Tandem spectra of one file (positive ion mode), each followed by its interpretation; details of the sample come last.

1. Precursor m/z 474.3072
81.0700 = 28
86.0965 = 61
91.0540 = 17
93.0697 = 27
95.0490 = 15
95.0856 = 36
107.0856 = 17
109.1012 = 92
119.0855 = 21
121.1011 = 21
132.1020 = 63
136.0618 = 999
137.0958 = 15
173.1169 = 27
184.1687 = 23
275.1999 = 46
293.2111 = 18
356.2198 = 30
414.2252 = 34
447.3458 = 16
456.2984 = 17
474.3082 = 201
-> Tentative composition C25H40N5O4+. (p = 0.53). Retention time: 617 s.
Peak assignments: 86.0965: C5H12N+; 109.1012: C8H13+; 132.1020: C6H14NO2+; 136.0618: C5H6N5+; 275.1999: C18H27O2+ (loss of C7H13N5O2); 474.3082: C25H40N5O4+ precursor

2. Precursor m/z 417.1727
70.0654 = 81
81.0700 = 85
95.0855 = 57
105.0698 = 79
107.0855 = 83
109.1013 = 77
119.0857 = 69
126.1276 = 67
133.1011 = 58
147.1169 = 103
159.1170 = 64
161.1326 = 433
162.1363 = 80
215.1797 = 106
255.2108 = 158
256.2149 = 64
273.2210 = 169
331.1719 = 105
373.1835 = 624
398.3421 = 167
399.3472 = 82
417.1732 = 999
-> Losses from the precursor: CO2 to 373.1835, C3H2O3 to 331.1719. Fragments with one fitting formula: 161.1326 C12H17+, 159.1170 C12H15+, 147.1169 C11H15+, 133.1011 C10H13+, 126.1276 C8H16N+, 119.0857 C9H11+, 109.1013 C8H13+, 107.0855 C8H11+, 105.0698 C8H9+, 95.0855 C7H11+, 81.0700 C6H9+, 70.0654 C4H8N+. Retention time: 623 s.

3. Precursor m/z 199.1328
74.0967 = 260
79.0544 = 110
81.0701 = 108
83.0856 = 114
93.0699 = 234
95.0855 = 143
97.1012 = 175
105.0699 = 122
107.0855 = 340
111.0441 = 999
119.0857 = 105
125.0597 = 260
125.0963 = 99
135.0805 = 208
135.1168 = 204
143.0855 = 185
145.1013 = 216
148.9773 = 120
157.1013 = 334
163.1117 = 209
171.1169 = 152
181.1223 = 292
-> Ion C11H19O3+, likely [M+H]+ of C11H18O3; structure open. (p = 0.85). Retention time: 627 s.
Peak assignments: 79.0544: C6H7+ (loss of C5H12O3); 81.0701: C6H9+ (loss of C5H10O3); 83.0856: C6H11+ (loss of C5H8O3); 93.0699: C7H9+ (loss of C4H10O3); 95.0855: C7H11+ (loss of C4H8O3); 97.1012: C7H13+ (loss of C4H6O3); 105.0699: C8H9+ (loss of C3H10O3); 107.0855: C8H11+ (loss of C3H8O3); 111.0441: C6H7O2+ (loss of C5H12O); 119.0857: C9H11+ (loss of C2H8O3); 125.0597: C7H9O2+ (loss of C4H10O); 125.0963: C8H13O+ (loss of C3H6O2); 135.0805: C9H11O+ (loss of C2H8O2); 135.1168: C10H15+ (loss of CH2O2 + H2O); 145.1013: C11H13+ (loss of 3 H2O); 163.1117: C11H15O+ (loss of 2 H2O); 181.1223: C11H17O2+ (loss of H2O)

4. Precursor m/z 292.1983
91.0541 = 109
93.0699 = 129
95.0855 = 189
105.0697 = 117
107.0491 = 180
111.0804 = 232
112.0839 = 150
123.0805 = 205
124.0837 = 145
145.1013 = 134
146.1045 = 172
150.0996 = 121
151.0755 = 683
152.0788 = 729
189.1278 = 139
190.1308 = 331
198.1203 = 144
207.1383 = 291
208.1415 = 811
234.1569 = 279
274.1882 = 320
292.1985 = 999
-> The ion is C18H27O3+. What was isolated is the M+1 isotope of that ion. Retention time: 627 s.

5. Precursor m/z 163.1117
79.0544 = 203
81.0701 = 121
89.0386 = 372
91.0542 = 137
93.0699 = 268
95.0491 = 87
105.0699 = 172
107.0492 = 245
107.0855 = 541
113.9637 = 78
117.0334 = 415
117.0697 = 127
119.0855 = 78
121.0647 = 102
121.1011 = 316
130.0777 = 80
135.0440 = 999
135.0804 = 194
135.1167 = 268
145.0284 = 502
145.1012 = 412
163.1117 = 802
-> The ion is C11H15O+. (p = 1.00). Retention time: 629 s.
Peak assignments: 79.0544: C6H7+ (loss of C5H8O); 81.0701: C6H9+ (loss of C5H6O); 89.0386: C7H5+ (loss of C4H10O); 91.0542: C7H7+ (loss of C4H8O); 93.0699: C7H9+ (loss of C4H6O); 95.0491: C6H7O+ (loss of C5H8); 105.0699: C8H9+ (loss of C3H6O); 107.0492: C7H7O+ (loss of C4H8); 107.0855: C8H11+ (loss of C3H4O); 117.0697: C9H9+ (loss of C2H6O); 119.0855: C9H11+ (loss of C2H4O); 121.0647: C8H9O+ (loss of C3H6); 121.1011: C9H13+ (loss of C2H2O); 135.0804: C9H11O+ (loss of C2H4); 135.1167: C10H15+ (loss of CO); 145.1012: C11H13+ (loss of H2O); 163.1117: C11H15O+ precursor

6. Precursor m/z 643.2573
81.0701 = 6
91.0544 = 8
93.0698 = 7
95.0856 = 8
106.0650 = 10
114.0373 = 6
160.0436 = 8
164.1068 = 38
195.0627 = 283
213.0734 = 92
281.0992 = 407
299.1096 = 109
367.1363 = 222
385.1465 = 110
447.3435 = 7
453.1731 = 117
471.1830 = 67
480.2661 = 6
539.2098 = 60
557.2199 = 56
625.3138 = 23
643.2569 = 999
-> Likely CC(O)CC(=O)OC(C)CC(=O)OC(C)CC(=O)OC(C)CC(=O)OC(C)CC(=O)OC(C)CC(=O)OC(C)CC(=O)O (C28H44O15, [M+Na]+). Class: Carboxylic acids and derivatives. (p = 0.79). Retention time: 629 s.
Chance of each structure for C28H44O15 [M+Na]+: CC(O)CC(=O)OC(C)CC(=O)OC(C)CC(=O)OC(C)CC(=O)OC(C)CC(=O)OC(C)CC(=O)OC(C)CC(=O)O: 0.79; none of these: 0.21
Peak assignments: 195.0627: C8H12NaO4+; 213.0734: C8H14NaO5+; 281.0992: C12H18NaO6+; 299.1096: C12H20NaO7+; 367.1363: C16H24NaO8+; 385.1465: C16H26NaO9+; 453.1731: C20H30NaO10+ (loss of C8H14O5); 471.1830: C20H32NaO11+ (loss of C8H12O4); 539.2098: C24H36NaO12+ (loss of C4H8O3); 557.2199: C24H38NaO13+ (loss of C4H6O2); 643.2569: C28H44NaO15+ precursor

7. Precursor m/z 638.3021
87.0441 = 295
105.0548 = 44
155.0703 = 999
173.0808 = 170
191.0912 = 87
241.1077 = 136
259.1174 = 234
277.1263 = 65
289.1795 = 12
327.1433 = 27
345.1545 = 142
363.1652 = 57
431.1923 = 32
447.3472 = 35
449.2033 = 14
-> Likely CC(O)CC(=O)OC(C)CC(=O)OC(C)CC(=O)OC(C)CC(=O)OC(C)CC(=O)OC(C)CC(=O)OC(C)CC(=O)O (C28H44O15, [M+NH4]+). Class: Carboxylic acids and derivatives. (p = 0.75). Retention time: 629 s.
Chance of each structure for C28H44O15 [M+NH4]+: CC(O)CC(=O)OC(C)CC(=O)OC(C)CC(=O)OC(C)CC(=O)OC(C)CC(=O)OC(C)CC(=O)OC(C)CC(=O)O: 0.75; none of these: 0.25
Peak assignments: 87.0441: C4H7O2+; 105.0548: C4H9O3+; 155.0703: C8H11O3+; 173.0808: C8H13O4+; 191.0912: C8H15O5+; 241.1077: C12H17O5+; 259.1174: C12H19O6+; 345.1545: C16H25O8+; 363.1652: C16H27O9+

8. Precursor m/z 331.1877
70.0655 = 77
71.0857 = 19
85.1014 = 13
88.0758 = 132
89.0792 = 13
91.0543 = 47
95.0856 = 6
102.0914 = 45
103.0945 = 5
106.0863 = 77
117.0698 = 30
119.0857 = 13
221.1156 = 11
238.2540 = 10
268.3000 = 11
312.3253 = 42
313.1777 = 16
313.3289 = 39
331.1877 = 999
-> Losses from the precursor: H2O to 313.1777. Fragments with one fitting formula: 119.0857 C9H11+, 117.0698 C9H9+, 106.0863 C4H12NO2+, 102.0914 C5H12NO+, 91.0543 C7H7+, 88.0758 C4H10NO+, 85.1014 C6H13+, 71.0857 C5H11+, 70.0655 C4H8N+. Retention time: 630 s.

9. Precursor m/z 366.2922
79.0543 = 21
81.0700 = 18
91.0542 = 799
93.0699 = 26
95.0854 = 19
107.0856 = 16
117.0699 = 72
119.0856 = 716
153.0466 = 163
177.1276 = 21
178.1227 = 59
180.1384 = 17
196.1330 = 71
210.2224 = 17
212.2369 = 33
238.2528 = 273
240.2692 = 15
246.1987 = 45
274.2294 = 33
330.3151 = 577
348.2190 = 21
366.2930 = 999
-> Ion C23H41ClN+, likely [M+H]+ of C23H40ClN; structure open. Class: Benzene and substituted derivatives. (p = 0.71). Retention time: 633 s.
Peak assignments: 91.0542: C7H7+; 117.0699: C9H9+; 119.0856: C9H11+; 153.0466: C9H10Cl+; 212.2369: C14H30N+ (loss of C9H11Cl); 238.2528: C16H32N+ (loss of C7H9Cl); 246.1987: C14H29ClN+ (loss of C9H12); 274.2294: C16H33ClN+ (loss of C7H8); 330.3151: C23H40N+ (loss of HCl); 366.2930: C23H41ClN+ precursor

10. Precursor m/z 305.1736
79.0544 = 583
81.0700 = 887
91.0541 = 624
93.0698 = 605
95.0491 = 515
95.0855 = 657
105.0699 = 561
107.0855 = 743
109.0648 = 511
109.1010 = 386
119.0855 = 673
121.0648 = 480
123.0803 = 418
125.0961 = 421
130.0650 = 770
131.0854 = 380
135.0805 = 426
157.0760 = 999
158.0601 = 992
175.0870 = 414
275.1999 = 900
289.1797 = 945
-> Tentative composition C18H25O4+. (p = 0.61). Retention time: 638 s.
Peak assignments: 79.0544: C6H7+; 81.0700: C6H9+; 91.0541: C7H7+; 93.0698: C7H9+; 95.0491: C6H7O+; 95.0855: C7H11+; 105.0699: C8H9+; 107.0855: C8H11+ (loss of C10H14O4); 109.0648: C7H9O+ (loss of C11H16O3); 109.1010: C8H13+ (loss of C10H12O4); 119.0855: C9H11+ (loss of C9H14O4); 121.0648: C8H9O+ (loss of C10H16O3); 123.0803: C8H11O+ (loss of C10H14O3); 125.0961: C8H13O+ (loss of C10H12O3); 131.0854: C10H11+ (loss of C8H14O4); 135.0805: C9H11O+ (loss of C9H14O3)

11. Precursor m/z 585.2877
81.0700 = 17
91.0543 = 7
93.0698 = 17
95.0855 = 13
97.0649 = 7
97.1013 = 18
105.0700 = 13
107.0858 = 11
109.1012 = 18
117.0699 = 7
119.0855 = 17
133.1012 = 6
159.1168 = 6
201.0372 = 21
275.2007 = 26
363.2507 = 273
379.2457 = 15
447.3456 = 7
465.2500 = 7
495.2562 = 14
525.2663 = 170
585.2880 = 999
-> Losses from the precursor: C2H4O2 to 525.2663. Fragments with one fitting formula: 119.0855 C9H11+, 109.1012 C8H13+, 97.1013 C7H13+, 93.0698 C7H9+, 81.0700 C6H9+. Tentative formulas, best first: C27H46NaO12+ (score 0.37, explains 97%). Retention time: 642 s.

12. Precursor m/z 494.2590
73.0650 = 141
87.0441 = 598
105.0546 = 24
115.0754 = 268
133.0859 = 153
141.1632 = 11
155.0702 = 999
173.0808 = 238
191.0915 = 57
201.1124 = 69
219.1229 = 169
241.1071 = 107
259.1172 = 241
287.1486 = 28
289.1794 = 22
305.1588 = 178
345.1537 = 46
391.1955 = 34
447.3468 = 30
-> Ion C22H40NO11+, likely [M+NH4]+ of C22H36O11; structure open. Class: Carboxylic acids and derivatives. A better scan would help confirm this. (p = 0.86). Retention time: 643 s.
Chance of each structure for C22H36O11 [M+NH4]+: CCOC(=O)CC(C)OC(=O)CC(C)OC(=O)CC(C)OC(=O)CC(C)OC(=O)CC(C)O (in silico): 0.15; none of these: 0.85
Peak assignments: 73.0650: C4H9O+; 87.0441: C4H7O2+; 115.0754: C6H11O2+; 133.0859: C6H13O3+; 155.0702: C8H11O3+; 173.0808: C8H13O4+; 191.0915: C8H15O5+; 201.1124: C10H17O4+; 219.1229: C10H19O5+; 241.1071: C12H17O5+; 259.1172: C12H19O6+; 305.1588: C14H25O7+ (loss of C8H15NO4); 345.1537: C16H25O8+ (loss of C6H15NO3)

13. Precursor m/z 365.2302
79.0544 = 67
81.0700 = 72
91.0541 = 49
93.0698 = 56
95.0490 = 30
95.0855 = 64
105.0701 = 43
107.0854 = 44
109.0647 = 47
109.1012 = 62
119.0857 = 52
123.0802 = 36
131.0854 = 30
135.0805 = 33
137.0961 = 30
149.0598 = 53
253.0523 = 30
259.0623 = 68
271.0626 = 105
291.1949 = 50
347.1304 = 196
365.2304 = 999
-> Tentative composition C21H33O5+. A better scan would help confirm this. (p = 0.60). Retention time: 648 s.
Peak assignments: 79.0544: C6H7+; 81.0700: C6H9+; 91.0541: C7H7+; 93.0698: C7H9+; 95.0490: C6H7O+; 95.0855: C7H11+; 105.0701: C8H9+; 107.0854: C8H11+; 109.0647: C7H9O+; 109.1012: C8H13+; 119.0857: C9H11+; 123.0802: C8H11O+; 131.0854: C10H11+; 135.0805: C9H11O+; 137.0961: C9H13O+; 149.0598: C9H9O2+; 291.1949: C18H27O3+ (loss of C3H6O2); 365.2304: C21H33O5+ precursor

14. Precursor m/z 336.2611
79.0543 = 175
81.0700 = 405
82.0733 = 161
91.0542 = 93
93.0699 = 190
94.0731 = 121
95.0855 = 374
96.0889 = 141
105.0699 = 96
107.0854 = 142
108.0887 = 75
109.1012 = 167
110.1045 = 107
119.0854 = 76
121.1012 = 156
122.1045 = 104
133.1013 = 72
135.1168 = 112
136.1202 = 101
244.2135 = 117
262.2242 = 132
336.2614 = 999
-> Tentatively the lipid MG 18:3 (C21H36O4, [M+H-H2O]+). What was isolated is the M+1 isotope of that ion. (p = 0.56). Retention time: 666 s.

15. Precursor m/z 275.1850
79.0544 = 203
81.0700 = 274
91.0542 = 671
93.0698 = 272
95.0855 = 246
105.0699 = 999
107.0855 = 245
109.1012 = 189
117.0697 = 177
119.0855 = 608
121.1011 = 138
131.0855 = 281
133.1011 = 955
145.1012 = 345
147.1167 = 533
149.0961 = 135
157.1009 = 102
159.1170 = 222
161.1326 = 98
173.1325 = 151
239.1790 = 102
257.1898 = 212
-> Ion C14H27O5+, likely [M+H]+ of C14H26O5; structure open. (p = 0.76). Retention time: 668 s.
Peak assignments: 79.0544: C6H7+ (loss of C8H20O5); 81.0700: C6H9+ (loss of C8H18O5); 91.0542: C7H7+ (loss of C7H20O5); 93.0698: C7H9+ (loss of C7H18O5); 95.0855: C7H11+ (loss of C7H16O5); 105.0699: C8H9+ (loss of C6H18O5); 107.0855: C8H11+ (loss of C6H16O5); 109.1012: C8H13+ (loss of C6H14O5); 117.0697: C9H9+ (loss of C5H18O5); 119.0855: C9H11+ (loss of C5H16O5); 121.1011: C9H13+ (loss of C5H14O5); 131.0855: C10H11+ (loss of C4H16O5); 133.1011: C10H13+ (loss of C4H14O5); 145.1012: C11H13+ (loss of C3H14O5); 147.1167: C11H15+ (loss of C3H12O5); 149.0961: C10H13O+ (loss of C4H14O4); 157.1009: C12H13+ (loss of C2H14O5); 159.1170: C12H15+ (loss of C2H12O5); 161.1326: C12H17+ (loss of C2H10O5); 173.1325: C13H17+ (loss of CH10O5)

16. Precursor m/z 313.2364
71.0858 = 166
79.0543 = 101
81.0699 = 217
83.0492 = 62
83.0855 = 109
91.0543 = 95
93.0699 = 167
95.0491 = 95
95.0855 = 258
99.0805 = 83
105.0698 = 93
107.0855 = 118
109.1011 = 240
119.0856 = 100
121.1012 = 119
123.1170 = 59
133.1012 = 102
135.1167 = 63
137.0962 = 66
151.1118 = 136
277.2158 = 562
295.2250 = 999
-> Ion C18H33O4+, likely [M+H]+ of C18H32O4; structure open. (p = 0.79). Retention time: 675 s.
Peak assignments: 71.0858: C5H11+; 79.0543: C6H7+; 81.0699: C6H9+; 83.0492: C5H7O+; 83.0855: C6H11+; 91.0543: C7H7+; 93.0699: C7H9+; 95.0491: C6H7O+; 95.0855: C7H11+; 99.0805: C6H11O+; 105.0698: C8H9+; 107.0855: C8H11+; 109.1011: C8H13+; 119.0856: C9H11+ (loss of C9H22O4); 121.1012: C9H13+ (loss of C9H20O4); 123.1170: C9H15+ (loss of C9H18O4); 133.1012: C10H13+ (loss of C8H20O4); 135.1167: C10H15+ (loss of C8H18O4); 137.0962: C9H13O+ (loss of C9H20O3); 151.1118: C10H15O+ (loss of C8H18O3); 277.2158: C18H29O2+ (loss of 2 H2O)

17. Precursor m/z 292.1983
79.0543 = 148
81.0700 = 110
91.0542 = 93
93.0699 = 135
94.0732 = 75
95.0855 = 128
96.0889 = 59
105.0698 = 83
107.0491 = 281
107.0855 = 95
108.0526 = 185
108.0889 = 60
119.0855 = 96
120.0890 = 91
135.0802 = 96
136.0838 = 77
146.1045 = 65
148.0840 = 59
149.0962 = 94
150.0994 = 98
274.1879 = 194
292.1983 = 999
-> The ion is C18H27O3+. What was isolated is the M+1 isotope of that ion. (p = 0.98). Retention time: 683 s.

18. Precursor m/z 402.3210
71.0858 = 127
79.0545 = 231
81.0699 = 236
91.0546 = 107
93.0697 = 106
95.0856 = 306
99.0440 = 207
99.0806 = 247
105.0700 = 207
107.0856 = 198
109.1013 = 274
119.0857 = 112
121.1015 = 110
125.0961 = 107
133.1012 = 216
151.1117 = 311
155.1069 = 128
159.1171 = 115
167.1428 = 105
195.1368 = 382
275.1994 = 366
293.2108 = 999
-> Tentative composition C22H44NO5+. (p = 0.54). Retention time: 686 s.
Peak assignments: 71.0858: C5H11+; 79.0545: C6H7+; 81.0699: C6H9+; 91.0546: C7H7+; 93.0697: C7H9+; 95.0856: C7H11+; 99.0440: C5H7O2+; 99.0806: C6H11O+; 105.0700: C8H9+; 107.0856: C8H11+; 109.1013: C8H13+; 119.0857: C9H11+; 121.1015: C9H13+; 125.0961: C8H13O+; 133.1012: C10H13+; 151.1117: C10H15O+; 155.1069: C9H15O2+; 159.1171: C12H15+; 167.1428: C11H19O+

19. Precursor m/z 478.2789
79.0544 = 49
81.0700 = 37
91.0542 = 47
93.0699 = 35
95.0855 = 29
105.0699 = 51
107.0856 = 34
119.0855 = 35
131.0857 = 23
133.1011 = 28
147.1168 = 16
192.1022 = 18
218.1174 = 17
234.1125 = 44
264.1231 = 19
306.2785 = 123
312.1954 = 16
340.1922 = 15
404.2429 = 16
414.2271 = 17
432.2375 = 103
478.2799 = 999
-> Tentative composition C26H40NO7+. (p = 0.82). Retention time: 688 s.
Peak assignments: 79.0544: C6H7+; 81.0700: C6H9+; 91.0542: C7H7+; 93.0699: C7H9+; 95.0855: C7H11+; 105.0699: C8H9+; 107.0856: C8H11+; 119.0855: C9H11+; 131.0857: C10H11+; 133.1011: C10H13+; 147.1168: C11H15+; 192.1022: C11H14NO2+; 218.1174: C13H16NO2+; 234.1125: C13H16NO3+; 264.1231: C14H18NO4+; 306.2785: C20H36NO+ (loss of C6H4O6); 312.1954: C20H26NO2+ (loss of C6H14O5); 404.2429: C23H34NO5+ (loss of C3H6O2); 414.2271: C24H32NO5+ (loss of C2H8O2); 432.2375: C24H34NO6+ (loss of C2H6O); 478.2799: C26H40NO7+ precursor

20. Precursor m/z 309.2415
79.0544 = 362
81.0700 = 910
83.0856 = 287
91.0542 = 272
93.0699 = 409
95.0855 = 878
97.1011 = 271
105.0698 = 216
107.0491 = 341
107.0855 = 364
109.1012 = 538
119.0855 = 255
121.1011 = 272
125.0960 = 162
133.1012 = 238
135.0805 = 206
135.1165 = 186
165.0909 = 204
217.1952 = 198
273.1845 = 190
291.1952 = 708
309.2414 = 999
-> Tentatively the lipid MG 16:2 (C19H34O4, [M+H-H2O]+). (p = 0.56). Retention time: 691 s.
Peak assignments: 79.0544: C6H7+; 81.0700: C6H9+; 83.0856: C6H11+; 91.0542: C7H7+; 93.0699: C7H9+; 95.0855: C7H11+; 97.1011: C7H13+; 105.0698: C8H9+; 107.0491: C7H7O+; 107.0855: C8H11+; 109.1012: C8H13+; 119.0855: C9H11+ (loss of C10H22O3); 121.1011: C9H13+ (loss of C10H20O3); 125.0960: C8H13O+ (loss of C11H20O2); 133.1012: C10H13+ (loss of C9H20O3); 135.0805: C9H11O+ (loss of C10H22O2); 135.1165: C10H15+ (loss of C9H18O3); 165.0909: C10H13O2+ (loss of C9H20O); 217.1952: C16H25+ (loss of C3H8O3); 309.2414: C19H33O3+ precursor

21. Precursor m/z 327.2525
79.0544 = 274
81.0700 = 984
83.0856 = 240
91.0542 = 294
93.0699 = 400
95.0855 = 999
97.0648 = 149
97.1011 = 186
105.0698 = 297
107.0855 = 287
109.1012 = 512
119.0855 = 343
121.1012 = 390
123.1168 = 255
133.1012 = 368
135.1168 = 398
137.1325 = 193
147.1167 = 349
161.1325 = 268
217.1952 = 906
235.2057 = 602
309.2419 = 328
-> Tentatively the lipid MG 16:2 (C19H34O4, [M+H]+). (p = 0.68). Retention time: 691 s.
Peak assignments: 79.0544: C6H7+; 81.0700: C6H9+; 83.0856: C6H11+; 91.0542: C7H7+; 93.0699: C7H9+; 95.0855: C7H11+; 97.0648: C6H9O+; 97.1011: C7H13+; 105.0698: C8H9+; 107.0855: C8H11+; 109.1012: C8H13+; 119.0855: C9H11+; 121.1012: C9H13+; 123.1168: C9H15+; 133.1012: C10H13+ (loss of C9H22O4); 135.1168: C10H15+ (loss of C9H20O4); 137.1325: C10H17+ (loss of C9H18O4); 147.1167: C11H15+ (loss of C8H20O4); 161.1325: C12H17+ (loss of C7H18O4); 217.1952: C16H25+ (loss of C3H10O4); 235.2057: C16H27O+ (loss of C3H8O3); 309.2419: C19H33O3+ (loss of H2O)

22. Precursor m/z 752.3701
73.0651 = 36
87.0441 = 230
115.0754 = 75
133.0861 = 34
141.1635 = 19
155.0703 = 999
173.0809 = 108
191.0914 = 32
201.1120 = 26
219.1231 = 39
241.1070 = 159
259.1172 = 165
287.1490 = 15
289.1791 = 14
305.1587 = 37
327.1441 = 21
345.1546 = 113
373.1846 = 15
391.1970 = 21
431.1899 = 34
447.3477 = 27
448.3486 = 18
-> Ion C34H58NO17+, likely [M+NH4]+ of C34H54O17; structure open. Class: Carboxylic acids and derivatives. Another ion of the same compound would help confirm this. (p = 0.89). Retention time: 696 s.
Peak assignments: 87.0441: C4H7O2+; 115.0754: C6H11O2+; 155.0703: C8H11O3+; 173.0809: C8H13O4+; 241.1070: C12H17O5+; 259.1172: C12H19O6+; 345.1546: C16H25O8+

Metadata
Organism or sample type: Solanum lycopersicum
Acquired on: Q Exactive
Study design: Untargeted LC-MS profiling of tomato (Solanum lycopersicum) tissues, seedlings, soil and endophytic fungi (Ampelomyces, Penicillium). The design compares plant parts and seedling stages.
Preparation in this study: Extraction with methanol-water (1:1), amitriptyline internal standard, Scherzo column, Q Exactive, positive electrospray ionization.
This injection: extract: methanol-water (1:1); material: Seedling; method: Scherzo column, positive ESI, Q Exactive; time: 48h
Project: Tomato Endophyte Positive Mode
